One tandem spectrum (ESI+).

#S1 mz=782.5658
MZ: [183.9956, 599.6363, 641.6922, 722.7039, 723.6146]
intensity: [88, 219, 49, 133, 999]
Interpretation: Ion formula C42H82NNaO8P+; adduct and structure open. A better scan would help confirm this. Much of the strong signal is not assigned to this ion. Eluted at 60.3 min.

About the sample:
Sample origin: Homo sapiens
Acquired on: LTQ Orbitrap Velos
Sample: time: 12 h; method: lipidomics LC-MS/MS, positive mode, HSS T3, LTQ Orbitrap Velos; material: primary lung fibroblasts; treatment: icMERS-CoV infection
Dataset: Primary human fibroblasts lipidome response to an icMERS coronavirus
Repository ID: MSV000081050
